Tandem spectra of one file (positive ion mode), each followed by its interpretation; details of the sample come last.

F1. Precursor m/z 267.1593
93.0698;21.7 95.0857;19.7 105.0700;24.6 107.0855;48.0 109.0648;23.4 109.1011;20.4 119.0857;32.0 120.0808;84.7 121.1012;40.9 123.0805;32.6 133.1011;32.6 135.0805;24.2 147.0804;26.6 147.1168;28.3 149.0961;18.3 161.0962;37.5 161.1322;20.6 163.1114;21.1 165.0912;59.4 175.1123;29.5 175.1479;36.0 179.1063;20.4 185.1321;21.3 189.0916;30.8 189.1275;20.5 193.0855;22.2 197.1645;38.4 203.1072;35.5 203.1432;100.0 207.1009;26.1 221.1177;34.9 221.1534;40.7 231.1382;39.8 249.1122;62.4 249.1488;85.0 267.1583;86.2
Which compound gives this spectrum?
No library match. No formula scored well. Mass differences fit H2O to 249.1488, CH2O2 to 221.1534, CH2O2 + H2O to 203.1432, C6H10O4 to 121.1012. Low-mass fragments fit 165.0912 C10H13O2+, 163.1114 C11H15O+, 161.1322 C12H17+, 149.0961 C10H13O+, 147.1168 C11H15+, 135.0805 C9H11O+, 133.1011 C10H13+, 121.1012 C9H13+, 120.0808 C8H10N+, 119.0857 C9H11+, 109.1011 C8H13+, 109.0648 C7H9O+, 107.0855 C8H11+, 105.0700 C8H9+, 95.0857 C7H11+, 93.0698 C7H9+. Commonly read as 120.0808 (phenylalanine immonium), though other structures fit. RT = 6.0 min

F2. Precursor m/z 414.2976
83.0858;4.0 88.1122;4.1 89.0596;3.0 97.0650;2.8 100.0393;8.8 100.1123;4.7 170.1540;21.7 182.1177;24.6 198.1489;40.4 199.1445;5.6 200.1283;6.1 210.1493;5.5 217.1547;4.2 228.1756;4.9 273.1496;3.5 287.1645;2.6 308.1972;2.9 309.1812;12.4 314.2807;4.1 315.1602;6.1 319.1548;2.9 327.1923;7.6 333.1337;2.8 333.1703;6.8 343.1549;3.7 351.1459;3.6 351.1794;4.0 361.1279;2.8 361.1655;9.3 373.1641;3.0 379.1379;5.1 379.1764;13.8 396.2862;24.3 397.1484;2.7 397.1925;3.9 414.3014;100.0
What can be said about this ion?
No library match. Candidate ion formulas, none certain: C19H45NO6P+, score 0.66; C21H40N3O5+, score 0.30. If C19H45NO6P+: assigned ions: 396.2862 C19H43NO5P+, 327.1923 C14H32O6P+, 210.1493 C12H20NO2+, 200.1283 C10H18NO3+, 198.1489 C11H20NO2+, 182.1177 C10H16NO2+, 170.1540 C10H20NO+, 100.1123 C6H14N+, 100.0393 C4H6NO2+, 97.0650 C6H9O+, 89.0596 C4H9O2+, 88.1122 C5H14N+, 83.0858 C6H11+. Mass differences fit H2O to 396.2862. RT = 6.1 min

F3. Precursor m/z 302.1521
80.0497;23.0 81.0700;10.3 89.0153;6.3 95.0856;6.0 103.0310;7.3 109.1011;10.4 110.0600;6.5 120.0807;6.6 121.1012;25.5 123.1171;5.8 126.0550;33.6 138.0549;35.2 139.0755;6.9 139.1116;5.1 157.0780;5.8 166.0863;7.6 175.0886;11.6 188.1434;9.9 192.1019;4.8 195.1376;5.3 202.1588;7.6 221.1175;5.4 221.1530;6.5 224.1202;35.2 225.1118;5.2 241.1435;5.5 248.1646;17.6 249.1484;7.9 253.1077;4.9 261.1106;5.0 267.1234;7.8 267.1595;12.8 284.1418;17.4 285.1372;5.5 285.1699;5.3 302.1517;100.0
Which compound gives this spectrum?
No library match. Candidate ion formulas, none certain: C14H25NO4P+, score 0.74; C15H25ClNO3+, score 0.10. If right, neutral C14H24NO4P, [M+H]+. If C14H25NO4P+: assigned ions: 284.1418 C14H23NO3P+, 202.1588 C14H20N+, 188.1434 C13H18N+, 139.1116 C9H15O+, 123.1171 C9H15+, 121.1012 C9H13+, 120.0807 C8H10N+, 110.0600 C6H8NO+, 109.1011 C8H13+, 95.0856 C7H11+, 81.0700 C6H9+, 80.0497 C5H6N+. Mass differences fit H2O to 284.1418. RT = 6.1 min

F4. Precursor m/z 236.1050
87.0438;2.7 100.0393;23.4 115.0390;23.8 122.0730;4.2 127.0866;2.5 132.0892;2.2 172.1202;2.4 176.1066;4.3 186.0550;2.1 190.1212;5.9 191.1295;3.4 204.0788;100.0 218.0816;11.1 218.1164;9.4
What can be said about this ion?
Likely formula C10H18ClNO3 ([M+H]+, ion C10H19ClNO3+). Class: Fatty Acyls. Estimated probability 0.78. RT = 6.1 min.
Ranked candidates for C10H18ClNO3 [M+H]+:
- COC(=O)CCC(=O)NCCCCCCl (in silico), p=0.23
- other, p=0.77
Fragment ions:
- 100.0393 = C4H6NO2+ (loss of C6H13ClO)
- 115.0390 = C5H7O3+ (loss of C5H12ClN)
- 122.0730 = C5H13ClN+ (loss of C5H6O3)
- 204.0788 = C9H15ClNO2+ (loss of CH4O)

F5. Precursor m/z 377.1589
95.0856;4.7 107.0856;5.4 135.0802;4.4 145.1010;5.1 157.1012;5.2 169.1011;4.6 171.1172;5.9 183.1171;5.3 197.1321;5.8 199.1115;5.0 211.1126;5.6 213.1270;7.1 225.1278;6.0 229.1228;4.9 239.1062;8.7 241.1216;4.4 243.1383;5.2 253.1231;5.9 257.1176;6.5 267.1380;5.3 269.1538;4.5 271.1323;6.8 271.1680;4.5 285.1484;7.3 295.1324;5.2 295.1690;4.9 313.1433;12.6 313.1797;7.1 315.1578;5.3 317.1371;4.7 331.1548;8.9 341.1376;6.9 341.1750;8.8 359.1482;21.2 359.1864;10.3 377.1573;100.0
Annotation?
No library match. No formula scored well. Mass differences fit H2O to 359.1482, 2 H2O to 341.1376, C2H4O2 to 317.1371, CH2O2 + H2O to 313.1433. Low-mass fragments fit 171.1172 C13H15+, 169.1011 C13H13+, 157.1012 C12H13+, 145.1010 C11H13+, 135.0802 C9H11O+, 107.0856 C8H11+, 95.0856 C7H11+. RT = 6.1 min

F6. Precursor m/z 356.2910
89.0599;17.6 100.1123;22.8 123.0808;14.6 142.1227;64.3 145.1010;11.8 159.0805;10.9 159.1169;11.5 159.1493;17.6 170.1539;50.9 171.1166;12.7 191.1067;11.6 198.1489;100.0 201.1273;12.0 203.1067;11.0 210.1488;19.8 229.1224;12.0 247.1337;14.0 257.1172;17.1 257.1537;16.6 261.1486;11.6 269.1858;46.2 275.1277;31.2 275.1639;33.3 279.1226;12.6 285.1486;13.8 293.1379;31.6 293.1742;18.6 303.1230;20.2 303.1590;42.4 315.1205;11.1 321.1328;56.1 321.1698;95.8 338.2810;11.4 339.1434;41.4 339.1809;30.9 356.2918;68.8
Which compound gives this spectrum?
Likely formula C19H37N3O3 ([M+H]+, ion C19H38N3O3+). RT = 6.1 min

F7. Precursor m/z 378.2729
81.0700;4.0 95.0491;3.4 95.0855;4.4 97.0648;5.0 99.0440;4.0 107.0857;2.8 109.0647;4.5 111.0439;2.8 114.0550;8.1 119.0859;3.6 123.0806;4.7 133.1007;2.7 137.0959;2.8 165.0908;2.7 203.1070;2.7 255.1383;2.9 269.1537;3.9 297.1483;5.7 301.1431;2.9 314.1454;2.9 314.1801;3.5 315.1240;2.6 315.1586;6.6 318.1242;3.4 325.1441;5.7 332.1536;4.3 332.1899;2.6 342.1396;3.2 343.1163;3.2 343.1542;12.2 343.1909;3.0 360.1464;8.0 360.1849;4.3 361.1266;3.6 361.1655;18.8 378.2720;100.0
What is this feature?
The ion is C19H37N3NaO3+. This ion alone may not settle the call. RT = 6.1 min

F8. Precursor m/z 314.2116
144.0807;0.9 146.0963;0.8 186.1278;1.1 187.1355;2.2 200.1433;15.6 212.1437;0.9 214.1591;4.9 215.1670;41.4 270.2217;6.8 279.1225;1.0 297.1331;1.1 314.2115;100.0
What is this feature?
The ion is C20H28NO2+. This scan alone may not settle the call. Estimated probability 0.91. RT = 6.1 min.
Fragment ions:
- 200.1433 = C14H18N+ (loss of C6H10O2)
- 214.1591 = C15H20N+ (loss of C5H8O2)
- 215.1670 = C15H21N+•
- 270.2217 = C19H28N+ (loss of CO2)
- 314.2115 = C20H28NO2+ precursor

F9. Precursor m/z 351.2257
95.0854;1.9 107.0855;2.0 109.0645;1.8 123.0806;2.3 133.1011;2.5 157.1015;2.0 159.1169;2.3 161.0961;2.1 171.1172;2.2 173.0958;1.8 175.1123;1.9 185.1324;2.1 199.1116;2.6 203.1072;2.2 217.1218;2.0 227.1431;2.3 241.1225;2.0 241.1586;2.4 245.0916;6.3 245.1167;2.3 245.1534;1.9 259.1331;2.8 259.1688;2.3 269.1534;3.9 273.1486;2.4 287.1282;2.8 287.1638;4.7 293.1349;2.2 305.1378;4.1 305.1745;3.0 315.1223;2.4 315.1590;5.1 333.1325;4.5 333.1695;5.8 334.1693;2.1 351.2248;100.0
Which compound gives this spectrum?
The ion is C17H32N2NaO4+. This ion alone may not settle the call. RT = 6.1 min

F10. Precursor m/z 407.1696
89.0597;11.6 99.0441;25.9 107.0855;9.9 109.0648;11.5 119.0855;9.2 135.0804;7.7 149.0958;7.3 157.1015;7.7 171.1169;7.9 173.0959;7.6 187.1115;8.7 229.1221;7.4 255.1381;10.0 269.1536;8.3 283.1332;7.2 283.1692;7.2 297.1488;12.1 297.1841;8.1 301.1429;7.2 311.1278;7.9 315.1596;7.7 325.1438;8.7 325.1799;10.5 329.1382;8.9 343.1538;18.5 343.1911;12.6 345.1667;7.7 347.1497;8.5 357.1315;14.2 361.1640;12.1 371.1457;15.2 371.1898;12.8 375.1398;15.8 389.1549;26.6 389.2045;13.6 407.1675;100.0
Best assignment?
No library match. No formula scored well. Mass differences fit CH2O2 to 361.1640, C2H4O2 to 347.1497, CH2O2 + H2O to 343.1538. Low-mass fragments fit 171.1169 C13H15+, 157.1015 C12H13+, 149.0958 C10H13O+, 135.0804 C9H11O+, 119.0855 C9H11+, 109.0648 C7H9O+, 107.0855 C8H11+, 99.0441 C5H7O2+, 89.0597 C4H9O2+. Commonly read as 89.0597 (polyethylene glycol unit), though other structures fit. RT = 6.1 min

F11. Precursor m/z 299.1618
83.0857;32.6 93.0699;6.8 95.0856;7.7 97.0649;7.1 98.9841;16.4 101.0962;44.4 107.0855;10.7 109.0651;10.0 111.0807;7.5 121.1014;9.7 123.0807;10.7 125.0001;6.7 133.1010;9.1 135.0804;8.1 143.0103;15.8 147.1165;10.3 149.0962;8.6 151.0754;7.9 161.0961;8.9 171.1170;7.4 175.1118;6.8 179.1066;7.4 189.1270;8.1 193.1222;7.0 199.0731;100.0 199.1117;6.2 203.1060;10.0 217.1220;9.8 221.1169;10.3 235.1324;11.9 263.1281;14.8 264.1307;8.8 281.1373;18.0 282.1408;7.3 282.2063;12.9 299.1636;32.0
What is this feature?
[M+H]+ of C12H27O6P; best candidate, uncertain: Bis(2-butoxyethyl) hydrogen phosphate, CCCCOCCOP(=O)(O)OCCOCCCC. Class: Organic phosphoric acids and derivatives. Estimated probability 0.60. RT = 6.2 min.
Ranked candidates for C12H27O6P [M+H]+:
- Bis(2-butoxyethyl) hydrogen phosphate, CCCCOCCOP(=O)(O)OCCOCCCC, p=0.60
- other, p=0.40
Fragment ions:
- 83.0857 = C6H11+
- 93.0699 = C7H9+
- 95.0856 = C7H11+
- 97.0649 = C6H9O+
- 98.9841 = H4O4P+
- 101.0962 = C6H13O+ (loss of C6H15O5P)
- 107.0855 = C8H11+ (loss of C4H17O6P)
- 109.0651 = C7H9O+ (loss of C5H19O5P)
- 111.0807 = C7H11O+ (loss of C5H17O5P)
- 121.1014 = C9H13+ (loss of C3H15O6P)
- 125.0001 = C2H6O4P+ (loss of C10H22O2)
- 133.1010 = C10H13+ (loss of C2H15O6P)
- 135.0804 = C9H11O+ (loss of C3H17O5P)
- 143.0103 = C2H8O5P+ (loss of C10H20O)
- 147.1165 = C11H15+ (loss of CH13O6P)
- 149.0962 = C10H13O+ (loss of C2H15O5P)
- 151.0754 = C9H11O2+ (loss of C3H17O4P)
- 161.0961 = C11H13O+ (loss of CH15O5P)
- 179.1066 = C11H15O2+ (loss of CH13O4P)
- 193.1222 = C12H17O2+ (loss of H11O4P)
- 199.0731 = C6H16O5P+ (loss of C6H12O)
- 299.1636 = C12H28O6P+ precursor

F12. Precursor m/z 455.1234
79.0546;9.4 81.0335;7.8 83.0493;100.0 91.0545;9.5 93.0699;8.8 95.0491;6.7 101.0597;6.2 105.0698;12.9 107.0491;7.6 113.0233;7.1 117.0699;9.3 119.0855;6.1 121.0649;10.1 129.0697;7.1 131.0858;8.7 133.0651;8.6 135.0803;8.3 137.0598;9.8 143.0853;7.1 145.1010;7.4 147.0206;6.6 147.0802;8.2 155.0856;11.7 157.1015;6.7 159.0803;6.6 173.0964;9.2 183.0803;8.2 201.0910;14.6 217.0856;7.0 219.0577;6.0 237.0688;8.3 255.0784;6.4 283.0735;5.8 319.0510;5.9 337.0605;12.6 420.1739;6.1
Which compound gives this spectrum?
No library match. Candidate ion formulas, none certain: C18H23N4O8S+, score 0.59; C26H19N2O6+, score 0.20. If right, neutral C18H22N4O8S, [M+H]+. If C18H23N4O8S+: peaks explained: 337.0605 C13H13N4O5S+, 237.0688 C11H13N2O2S+, 217.0856 C13H13O3+, 201.0910 C13H13O2+, 173.0964 C12H13O+, 159.0803 C11H11O+, 157.1015 C12H13+, 155.0856 C12H11+, 147.0802 C10H11O+, 145.1010 C11H13+, 143.0853 C11H11+, 137.0598 C8H9O2+, 135.0803 C9H11O+, 133.0651 C9H9O+, 131.0858 C10H11+, 129.0697 C10H9+, 121.0649 C8H9O+, 119.0855 C9H11+, 117.0699 C9H9+, 113.0233 C5H5O3+, 107.0491 C7H7O+, 105.0698 C8H9+, 101.0597 C5H9O2+, 95.0491 C6H7O+, 93.0699 C7H9+, 91.0545 C7H7+, 83.0493 C5H7O+, 81.0335 C5H5O+, 79.0546 C6H7+. RT = 6.2 min

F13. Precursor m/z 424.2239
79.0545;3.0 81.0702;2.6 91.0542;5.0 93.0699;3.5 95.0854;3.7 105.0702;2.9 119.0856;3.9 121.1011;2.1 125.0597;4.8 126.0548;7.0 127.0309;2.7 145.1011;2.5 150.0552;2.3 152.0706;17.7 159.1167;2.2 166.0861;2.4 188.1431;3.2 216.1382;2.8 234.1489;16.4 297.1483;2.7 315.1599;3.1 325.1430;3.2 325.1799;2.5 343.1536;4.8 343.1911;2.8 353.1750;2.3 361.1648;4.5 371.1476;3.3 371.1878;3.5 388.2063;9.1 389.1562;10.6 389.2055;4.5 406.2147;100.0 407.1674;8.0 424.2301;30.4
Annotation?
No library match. No formula scored well. Low-mass fragments fit 152.0706 C8H10NO2+, 126.0548 C6H8NO2+, 91.0542 C7H7+. RT = 6.2 min

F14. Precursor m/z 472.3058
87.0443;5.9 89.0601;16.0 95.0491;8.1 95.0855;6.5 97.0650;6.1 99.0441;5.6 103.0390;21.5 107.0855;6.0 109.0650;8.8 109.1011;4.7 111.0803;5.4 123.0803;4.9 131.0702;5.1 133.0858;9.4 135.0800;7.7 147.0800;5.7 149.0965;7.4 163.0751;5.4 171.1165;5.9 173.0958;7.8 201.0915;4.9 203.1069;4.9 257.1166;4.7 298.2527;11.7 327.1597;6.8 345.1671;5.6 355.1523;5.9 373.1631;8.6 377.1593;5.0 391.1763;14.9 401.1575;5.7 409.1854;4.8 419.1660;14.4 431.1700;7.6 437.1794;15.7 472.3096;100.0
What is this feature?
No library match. No formula scored well. Low-mass fragments fit 171.1165 C13H15+, 149.0965 C10H13O+, 133.0858 C6H13O3+, 131.0702 C6H11O3+, 111.0803 C7H11O+, 109.1011 C8H13+, 109.0650 C7H9O+, 107.0855 C8H11+, 103.0390 C4H7O3+, 99.0441 C5H7O2+, 97.0650 C6H9O+, 95.0855 C7H11+, 95.0491 C6H7O+, 89.0601 C4H9O2+, 87.0443 C4H7O2+. Commonly read as 133.0858 (polyethylene glycol unit), 89.0601 (polyethylene glycol unit), though other structures fit. RT = 6.2 min

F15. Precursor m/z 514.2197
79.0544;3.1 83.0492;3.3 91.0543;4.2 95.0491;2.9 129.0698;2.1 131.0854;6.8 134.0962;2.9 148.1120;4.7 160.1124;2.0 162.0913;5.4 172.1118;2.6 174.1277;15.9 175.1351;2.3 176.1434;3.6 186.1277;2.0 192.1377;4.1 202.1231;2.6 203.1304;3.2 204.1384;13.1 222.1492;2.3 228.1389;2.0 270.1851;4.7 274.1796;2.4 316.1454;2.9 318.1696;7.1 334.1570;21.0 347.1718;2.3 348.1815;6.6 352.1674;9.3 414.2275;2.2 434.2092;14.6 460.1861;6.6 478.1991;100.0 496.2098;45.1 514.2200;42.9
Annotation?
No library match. Candidate ion formulas, none certain: C24H37NO9P+, score 0.64; C29H33NNaO6+, score 0.16; C26H37KNO7+, score 0.10. If right, neutral C24H36NO9P, [M+H]+. If C24H37NO9P+: fragment formulas: 496.2098 C24H35NO8P+, 478.1991 C24H33NO7P+, 434.2092 C23H33NO5P+, 352.1674 C18H27NO4P+, 348.1815 C19H26NO5+, 334.1570 C18H25NO3P+, 318.1696 C18H24NO4+, 270.1851 C18H24NO+, 204.1384 C13H18NO+, 192.1377 C12H18NO+, 174.1277 C12H16N+, 162.0913 C10H12NO+, 148.1120 C10H14N+, 131.0854 C10H11+, 91.0543 C7H7+. Mass differences fit H2O to 496.2098, 2 H2O to 478.1991, C6H12O6 to 334.1570. RT = 6.2 min

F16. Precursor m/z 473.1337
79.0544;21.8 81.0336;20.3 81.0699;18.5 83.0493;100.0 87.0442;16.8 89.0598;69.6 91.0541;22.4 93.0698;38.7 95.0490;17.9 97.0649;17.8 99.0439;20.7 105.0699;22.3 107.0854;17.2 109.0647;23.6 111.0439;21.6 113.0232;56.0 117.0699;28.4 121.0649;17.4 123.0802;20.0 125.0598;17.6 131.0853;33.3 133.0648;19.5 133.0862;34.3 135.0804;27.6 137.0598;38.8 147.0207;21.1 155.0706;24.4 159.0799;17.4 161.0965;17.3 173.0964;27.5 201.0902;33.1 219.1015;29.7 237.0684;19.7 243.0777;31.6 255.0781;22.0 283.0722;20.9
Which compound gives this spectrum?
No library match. Candidate ion formulas, none certain: C18H25N4O9S+, score 0.08. Low-mass fragments fit 155.0706 C8H11O3+, 135.0804 C9H11O+, 133.0862 C6H13O3+, 131.0853 C10H11+, 125.0598 C7H9O2+, 121.0649 C8H9O+, 117.0699 C9H9+, 113.0232 C5H5O3+, 111.0439 C6H7O2+, 109.0647 C7H9O+, 107.0854 C8H11+, 105.0699 C8H9+, 99.0439 C5H7O2+, 97.0649 C6H9O+, 95.0490 C6H7O+, 93.0698 C7H9+, 91.0541 C7H7+, 89.0598 C4H9O2+, 87.0442 C4H7O2+, 83.0493 C5H7O+, 81.0699 C6H9+, 81.0336 C5H5O+, 79.0544 C6H7+. Commonly read as 133.0862 (polyethylene glycol unit), 91.0541 (benzyl or tropylium), 89.0598 (polyethylene glycol unit), though other structures fit. RT = 6.2 min

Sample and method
Source given for the study: environmental samples
MS platform: Q Exactive
Sample metadata: setting: dark incubation experiment; material: seawater dissolved organic matter extract; extract: PPL solid-phase extraction, methanol eluate
Project: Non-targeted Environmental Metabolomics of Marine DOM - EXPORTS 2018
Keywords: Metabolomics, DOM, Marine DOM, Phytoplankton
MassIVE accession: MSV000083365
